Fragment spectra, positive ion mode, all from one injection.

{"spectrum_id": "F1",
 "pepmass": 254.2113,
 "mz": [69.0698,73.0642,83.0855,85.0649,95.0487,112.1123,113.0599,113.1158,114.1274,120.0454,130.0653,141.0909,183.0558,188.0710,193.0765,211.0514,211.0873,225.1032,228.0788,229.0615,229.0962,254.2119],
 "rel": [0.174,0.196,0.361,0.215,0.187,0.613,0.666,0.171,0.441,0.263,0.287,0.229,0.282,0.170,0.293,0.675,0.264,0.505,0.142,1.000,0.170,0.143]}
Best ion formula, uncertain: C15H28NO2+. Some main peaks are unassigned, so the spectrum may be mixed. Observed at 10.3 min.

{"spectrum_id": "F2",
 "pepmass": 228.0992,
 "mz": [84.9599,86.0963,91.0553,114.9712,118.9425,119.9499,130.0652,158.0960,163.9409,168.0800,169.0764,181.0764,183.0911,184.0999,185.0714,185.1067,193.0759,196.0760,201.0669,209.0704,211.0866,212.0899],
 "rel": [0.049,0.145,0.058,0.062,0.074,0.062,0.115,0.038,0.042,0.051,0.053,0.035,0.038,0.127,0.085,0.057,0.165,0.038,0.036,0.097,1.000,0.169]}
By mass alone: 130.0652 C9H8N+, 86.0963 C5H12N+. No formula scored well. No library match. Observed at 10.4 min.

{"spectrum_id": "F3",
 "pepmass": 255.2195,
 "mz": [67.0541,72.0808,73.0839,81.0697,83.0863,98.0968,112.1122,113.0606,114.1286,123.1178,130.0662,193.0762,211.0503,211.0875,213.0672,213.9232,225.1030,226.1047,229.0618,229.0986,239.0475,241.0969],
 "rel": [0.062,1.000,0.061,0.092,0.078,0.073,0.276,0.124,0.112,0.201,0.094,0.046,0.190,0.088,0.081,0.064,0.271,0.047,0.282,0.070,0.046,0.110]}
By mass alone: 114.1286 C7H16N+, 112.1122 C7H14N+, 98.0968 C6H12N+, 72.0808 C4H10N+. No formula scored well. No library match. Observed at 10.4 min.

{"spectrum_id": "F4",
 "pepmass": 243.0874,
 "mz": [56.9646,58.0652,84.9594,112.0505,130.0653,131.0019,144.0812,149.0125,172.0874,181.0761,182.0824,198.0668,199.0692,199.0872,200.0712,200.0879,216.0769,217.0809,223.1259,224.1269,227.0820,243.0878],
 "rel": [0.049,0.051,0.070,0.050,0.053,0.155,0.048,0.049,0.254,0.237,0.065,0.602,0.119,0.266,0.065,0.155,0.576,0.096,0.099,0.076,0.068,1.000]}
[M+H]+ of C12H10N4O2; best candidate, uncertain: lumichrome, Cc1cc2nc3[nH]c(=O)[nH]c(=O)c3nc2cc1C. Observed at 10.5 min.

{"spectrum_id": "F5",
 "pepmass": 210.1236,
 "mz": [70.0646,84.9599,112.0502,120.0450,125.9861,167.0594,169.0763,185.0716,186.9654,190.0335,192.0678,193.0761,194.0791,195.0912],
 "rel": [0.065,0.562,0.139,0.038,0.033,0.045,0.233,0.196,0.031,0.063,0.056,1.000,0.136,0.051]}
Best ion formula, uncertain: C10H16N3O2+. A better scan would help confirm this. Some main peaks are unassigned, so the spectrum may be mixed. Observed at 10.7 min.

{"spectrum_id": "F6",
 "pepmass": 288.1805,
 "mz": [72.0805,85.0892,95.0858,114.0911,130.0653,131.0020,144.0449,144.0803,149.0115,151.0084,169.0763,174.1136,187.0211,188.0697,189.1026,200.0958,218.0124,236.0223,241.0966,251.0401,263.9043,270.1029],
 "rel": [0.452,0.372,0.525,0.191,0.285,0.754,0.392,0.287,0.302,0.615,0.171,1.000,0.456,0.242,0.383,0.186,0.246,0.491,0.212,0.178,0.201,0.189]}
By mass alone: 174.1136 C8H16NO3+, 95.0858 C7H11+, 72.0805 C4H10N+. No formula scored well. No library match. Observed at 10.8 min.

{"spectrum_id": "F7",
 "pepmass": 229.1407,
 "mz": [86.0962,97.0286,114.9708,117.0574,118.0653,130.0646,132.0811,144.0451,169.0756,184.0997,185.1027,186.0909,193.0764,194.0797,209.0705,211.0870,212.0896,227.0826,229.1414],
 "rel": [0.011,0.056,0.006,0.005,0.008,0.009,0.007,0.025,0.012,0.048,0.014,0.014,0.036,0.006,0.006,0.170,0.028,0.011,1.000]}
The ion is C10H22NaO4+. This ion alone may not settle the call. Observed at 10.9 min.

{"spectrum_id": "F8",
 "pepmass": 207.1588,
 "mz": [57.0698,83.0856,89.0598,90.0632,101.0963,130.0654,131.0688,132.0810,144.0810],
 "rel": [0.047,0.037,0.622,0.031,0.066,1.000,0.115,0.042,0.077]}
The ion is C10H23O4+. Some main peaks are unassigned, so the spectrum may be mixed. Observed at 10.9 min.

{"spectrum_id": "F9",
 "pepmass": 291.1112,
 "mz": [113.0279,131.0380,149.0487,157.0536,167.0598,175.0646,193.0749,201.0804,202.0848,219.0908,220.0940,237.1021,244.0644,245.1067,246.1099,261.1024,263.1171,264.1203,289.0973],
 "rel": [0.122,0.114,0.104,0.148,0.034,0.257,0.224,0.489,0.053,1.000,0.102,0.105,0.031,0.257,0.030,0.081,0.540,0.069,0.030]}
Reads as calcium adduct ion (CaC11H23O6+). Observed at 11.0 min.

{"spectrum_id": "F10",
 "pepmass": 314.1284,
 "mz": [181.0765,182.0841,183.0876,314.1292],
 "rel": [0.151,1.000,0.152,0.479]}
[M+H]+ of C20H15N3O; best candidate, uncertain: 3-(9H-pyrido[3,4-b]indol-1-ylmethyl)-1,3-dihydroindol-2-one, O=C1Nc2ccccc2C1Cc1nccc2c1[nH]c1ccccc12. Observed at 11.0 min.
Possible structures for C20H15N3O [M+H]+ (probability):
- 3-(9H-pyrido[3,4-b]indol-1-ylmethyl)-1,3-dihydroindol-2-one, O=C1Nc2ccccc2C1Cc1nccc2c1[nH]c1ccccc12, p=0.66
- none of these, p=0.34
Assigned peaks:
- 314.1292: C20H16N3O+ precursor
- 182.0841: C12H10N2+•
- 181.0765: C12H9N2+ (C8H7NO lost)

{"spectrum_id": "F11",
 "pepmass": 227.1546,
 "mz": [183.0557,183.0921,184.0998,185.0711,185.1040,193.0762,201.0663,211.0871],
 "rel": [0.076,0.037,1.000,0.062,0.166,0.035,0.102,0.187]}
Tentative formulas, best first: C15H19N2+ 0.50. If right, neutral C15H18N2, [M+H]+. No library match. Observed at 11.1 min.

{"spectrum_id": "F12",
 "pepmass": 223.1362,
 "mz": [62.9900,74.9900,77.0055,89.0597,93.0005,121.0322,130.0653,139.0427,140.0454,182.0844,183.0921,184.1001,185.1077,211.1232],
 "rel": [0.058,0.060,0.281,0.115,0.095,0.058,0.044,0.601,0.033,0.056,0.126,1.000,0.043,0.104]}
Best ion formula, uncertain: C10H23O3S+. Some main peaks are unassigned, so the spectrum may be mixed. Observed at 11.2 min.

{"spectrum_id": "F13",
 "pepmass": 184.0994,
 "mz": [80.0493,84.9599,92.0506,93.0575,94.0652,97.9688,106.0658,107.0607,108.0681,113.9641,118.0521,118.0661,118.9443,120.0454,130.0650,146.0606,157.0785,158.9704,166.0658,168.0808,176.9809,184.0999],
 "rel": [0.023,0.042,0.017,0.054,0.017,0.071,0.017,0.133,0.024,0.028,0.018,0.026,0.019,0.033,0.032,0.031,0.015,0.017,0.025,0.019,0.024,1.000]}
By mass alone: 130.0650 C9H8N+, 118.0661 C8H8N+, 106.0658 C7H8N+. Possible markers: 130.0650 (indole methylene). No formula scored well. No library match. Observed at 11.2 min.

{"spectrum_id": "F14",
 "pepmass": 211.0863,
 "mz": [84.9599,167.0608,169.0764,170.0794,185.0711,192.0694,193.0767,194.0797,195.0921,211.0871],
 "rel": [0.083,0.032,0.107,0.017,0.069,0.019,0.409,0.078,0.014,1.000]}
Tentatively 1-acetyl beta carboline, CC(=O)c1nccc2c1[nH]c1ccccc12 or a related isomer (C13H10N2O, [M+H]+). Likely class: Harmala alkaloids. Observed at 11.3 min.
Possible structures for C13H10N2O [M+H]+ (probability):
- 1-acetyl beta carboline, CC(=O)c1nccc2c1[nH]c1ccccc12, p=0.35
- 1-perimidin-4-ylideneethanol, CC(O)=c1ccc2cccc3ncnc1c23, p=0.07
- none of these, p=0.58
Assigned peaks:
- 211.0871: C13H11N2O+ precursor
- 193.0767: C13H9N2+ (H2O lost)
- 185.0711: C11H9N2O+ (C2H2 lost)
- 169.0764: C11H9N2+ (C2H2O lost)
- 167.0608: C11H7N2+ (C2H4O lost)

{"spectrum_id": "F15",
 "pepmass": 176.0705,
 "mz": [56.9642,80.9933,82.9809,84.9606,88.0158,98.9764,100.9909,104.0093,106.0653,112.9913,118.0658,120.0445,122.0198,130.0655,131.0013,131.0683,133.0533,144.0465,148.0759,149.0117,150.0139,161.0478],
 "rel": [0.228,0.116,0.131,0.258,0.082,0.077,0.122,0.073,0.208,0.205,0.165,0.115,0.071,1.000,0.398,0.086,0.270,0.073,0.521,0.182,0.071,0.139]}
Ion C10H10NO2+, likely [M+H]+ of C10H9NO2; structure open. Observed at 11.3 min.
Assigned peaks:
- 161.0478: C9H7NO2+•
- 148.0759: C9H10NO+ (CO lost)
- 133.0533: C8H7NO+•
- 130.0655: C9H8N+ (CH2O2 lost)
- 120.0445: C7H6NO+ (C3H4O lost)
- 118.0658: C8H8N+ (C2H2O2 lost)
- 106.0653: C7H8N+ (C3H2O2 lost)

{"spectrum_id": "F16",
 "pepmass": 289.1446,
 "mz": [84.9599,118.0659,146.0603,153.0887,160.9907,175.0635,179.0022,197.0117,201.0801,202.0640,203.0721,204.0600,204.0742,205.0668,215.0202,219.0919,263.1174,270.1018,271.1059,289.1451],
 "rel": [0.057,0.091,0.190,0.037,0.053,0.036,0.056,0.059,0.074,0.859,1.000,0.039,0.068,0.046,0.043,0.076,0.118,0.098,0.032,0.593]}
Best ion formula, uncertain: C12H26NaO4S+. This ion alone may not settle the call. Observed at 11.5 min.
Assigned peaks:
- 289.1451: C12H26NaO4S+ precursor
- 203.0721: C7H16NaO3S+ (C5H10O lost)

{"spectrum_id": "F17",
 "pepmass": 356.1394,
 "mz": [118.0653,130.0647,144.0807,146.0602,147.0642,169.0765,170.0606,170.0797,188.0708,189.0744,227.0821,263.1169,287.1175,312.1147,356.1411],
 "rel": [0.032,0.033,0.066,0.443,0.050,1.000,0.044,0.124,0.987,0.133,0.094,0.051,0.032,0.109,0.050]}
Best ion formula, uncertain: C22H18N3O2+. This ion alone may not settle the call. Observed at 11.7 min.
Assigned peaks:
- 356.1411: C22H18N3O2+ precursor
- 312.1147: C20H14N3O+ (C2H4O lost)
- 227.0821: C13H11N2O2+ (C9H7N lost)
- 188.0708: C11H10NO2+ (C11H8N2 lost)
- 170.0606: C11H8NO+ (C11H10N2O lost)
- 169.0765: C11H9N2+ (C11H9NO2 lost)
- 146.0602: C9H8NO+
- 144.0807: C10H10N+

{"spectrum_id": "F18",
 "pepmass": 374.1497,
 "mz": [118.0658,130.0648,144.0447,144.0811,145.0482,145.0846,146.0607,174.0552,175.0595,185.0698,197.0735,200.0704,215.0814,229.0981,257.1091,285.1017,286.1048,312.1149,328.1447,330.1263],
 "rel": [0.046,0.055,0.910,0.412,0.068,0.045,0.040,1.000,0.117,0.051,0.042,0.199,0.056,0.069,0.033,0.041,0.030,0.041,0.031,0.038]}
Ion C22H20N3O3+, likely [M+H]+ of C22H19N3O3; structure open. Observed at 11.8 min.
Assigned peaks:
- 285.1017: C19H13N2O+ (C3H7NO2 lost)
- 229.0981: C13H13N2O2+ (C9H7NO lost)
- 215.0814: C12H11N2O2+ (C10H9NO lost)
- 200.0704: C12H10NO2+ (C10H10N2O lost)
- 174.0552: C10H8NO2+
- 144.0811: C10H10N+
- 144.0447: C9H6NO+
- 130.0648: C9H8N+
- 118.0658: C8H8N+

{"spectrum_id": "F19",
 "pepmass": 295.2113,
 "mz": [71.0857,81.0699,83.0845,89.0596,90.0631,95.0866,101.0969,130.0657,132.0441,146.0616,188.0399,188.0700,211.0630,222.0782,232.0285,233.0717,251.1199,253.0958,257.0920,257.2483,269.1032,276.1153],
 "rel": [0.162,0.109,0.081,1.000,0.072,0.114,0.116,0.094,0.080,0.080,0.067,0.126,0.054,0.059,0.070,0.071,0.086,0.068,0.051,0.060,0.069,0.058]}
Ion C14H31O6+, likely [M+H]+ of C14H30O6; structure open. Likely class: Organooxygen compounds. A better scan would help confirm this. Observed at 11.8 min.
Possible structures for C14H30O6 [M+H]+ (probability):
- 2-[2-[2-[2-(2-butoxyethoxy)ethoxy]ethoxy]ethoxy]ethanol, CCCCOCCOCCOCCOCCOCCO, p=0.37
- none of these, p=0.63
Assigned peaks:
- 101.0969: C6H13O+ (C8H18O5 lost)
- 95.0866: C7H11+
- 89.0596: C4H9O2+
- 81.0699: C6H9+
- 71.0857: C5H11+

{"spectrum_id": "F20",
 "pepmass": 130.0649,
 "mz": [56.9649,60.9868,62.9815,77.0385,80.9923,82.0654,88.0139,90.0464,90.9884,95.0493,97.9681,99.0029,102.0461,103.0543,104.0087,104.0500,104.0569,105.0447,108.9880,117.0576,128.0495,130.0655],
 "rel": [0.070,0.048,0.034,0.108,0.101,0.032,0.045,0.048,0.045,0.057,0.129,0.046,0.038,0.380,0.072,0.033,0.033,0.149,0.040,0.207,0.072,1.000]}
Ion C9H8N+, likely [M+H]+ of C9H7N; structure open. Observed at 11.8 min.

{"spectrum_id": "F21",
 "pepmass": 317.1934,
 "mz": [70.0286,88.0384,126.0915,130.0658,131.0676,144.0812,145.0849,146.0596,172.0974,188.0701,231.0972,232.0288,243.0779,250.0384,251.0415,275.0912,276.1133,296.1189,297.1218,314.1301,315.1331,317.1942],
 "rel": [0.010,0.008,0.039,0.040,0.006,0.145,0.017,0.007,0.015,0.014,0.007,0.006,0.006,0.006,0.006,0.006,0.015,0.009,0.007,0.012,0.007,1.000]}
The ion is C14H30NaO6+. This ion alone may not settle the call. Observed at 11.8 min.

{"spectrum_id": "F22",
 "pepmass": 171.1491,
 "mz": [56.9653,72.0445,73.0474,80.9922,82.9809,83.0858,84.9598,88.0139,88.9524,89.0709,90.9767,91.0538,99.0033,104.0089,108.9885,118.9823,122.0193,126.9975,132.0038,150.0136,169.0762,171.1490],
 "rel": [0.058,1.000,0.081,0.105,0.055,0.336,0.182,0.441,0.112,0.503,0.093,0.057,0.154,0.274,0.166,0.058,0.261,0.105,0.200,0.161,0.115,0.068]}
Tentatively 3-Cyclohexyl-1,1-dimethylurea, CN(C)C(=O)NC1CCCCC1 or a related isomer (C9H18N2O, [M+H]+). Some main peaks are unassigned, so the spectrum may be mixed. Observed at 12.1 min.

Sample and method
Organism: Pseudomonas fluorescens
Instrument: maXis
Preparation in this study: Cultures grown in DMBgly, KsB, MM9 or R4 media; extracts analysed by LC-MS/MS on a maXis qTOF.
Sample metadata: medium: DMBgly; strain: Pf0-1 LK194 Gac+
Data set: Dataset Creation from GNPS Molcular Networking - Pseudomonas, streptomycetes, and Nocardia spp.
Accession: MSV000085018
